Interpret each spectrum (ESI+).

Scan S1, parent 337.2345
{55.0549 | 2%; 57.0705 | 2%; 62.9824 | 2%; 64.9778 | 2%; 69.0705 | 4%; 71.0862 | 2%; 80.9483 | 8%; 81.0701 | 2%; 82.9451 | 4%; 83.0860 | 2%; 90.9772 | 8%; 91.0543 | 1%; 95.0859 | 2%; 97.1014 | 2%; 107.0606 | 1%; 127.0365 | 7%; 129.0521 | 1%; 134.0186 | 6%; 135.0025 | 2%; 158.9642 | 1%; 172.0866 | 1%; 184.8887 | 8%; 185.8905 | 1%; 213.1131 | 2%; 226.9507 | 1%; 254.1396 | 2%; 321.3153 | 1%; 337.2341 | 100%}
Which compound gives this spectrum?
Best ion formula, uncertain: C18H34NaO4+. The call may need more than this one scan. Observed at 332 s.

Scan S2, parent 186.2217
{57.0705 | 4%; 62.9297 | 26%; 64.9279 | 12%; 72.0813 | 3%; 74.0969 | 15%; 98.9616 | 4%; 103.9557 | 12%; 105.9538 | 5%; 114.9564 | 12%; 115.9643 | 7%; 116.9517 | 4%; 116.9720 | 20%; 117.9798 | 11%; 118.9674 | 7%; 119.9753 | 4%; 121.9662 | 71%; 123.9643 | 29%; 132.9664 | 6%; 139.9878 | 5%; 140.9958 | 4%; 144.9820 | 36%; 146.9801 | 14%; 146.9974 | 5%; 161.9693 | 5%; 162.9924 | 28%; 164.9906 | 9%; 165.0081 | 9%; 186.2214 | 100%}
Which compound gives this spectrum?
The ion is C12H28N+. Possibly formed in the source. Some main peaks are unassigned, so the spectrum may be mixed. Observed at 333 s.

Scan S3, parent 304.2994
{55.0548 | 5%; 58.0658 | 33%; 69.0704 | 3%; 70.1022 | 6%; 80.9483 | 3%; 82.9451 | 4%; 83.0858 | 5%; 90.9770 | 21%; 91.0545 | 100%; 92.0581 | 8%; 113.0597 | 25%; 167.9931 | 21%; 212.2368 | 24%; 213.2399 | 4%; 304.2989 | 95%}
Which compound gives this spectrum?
Likely Benzododecinium, CCCCCCCCCCCC[N+](C)(C)Cc1ccccc1 or a close isomer (C21H38N, [M]+). Likely class: Benzene and substituted derivatives. Observed at 332 s.
Ranked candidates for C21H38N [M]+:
Benzododecinium, CCCCCCCCCCCC[N+](C)(C)Cc1ccccc1: 0.85
something else: 0.15
Peak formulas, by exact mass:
304.2989 precursor
212.2368 C14H30N+ loss of C7H8
91.0545 C7H7+
83.0858 C6H11+
58.0658 C3H8N+
55.0548 C4H7+

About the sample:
Acquired on: Q Exactive Plus
This injection: run type: pooled QC; method: C8 column, positive mode, Q Exactive Plus
Title: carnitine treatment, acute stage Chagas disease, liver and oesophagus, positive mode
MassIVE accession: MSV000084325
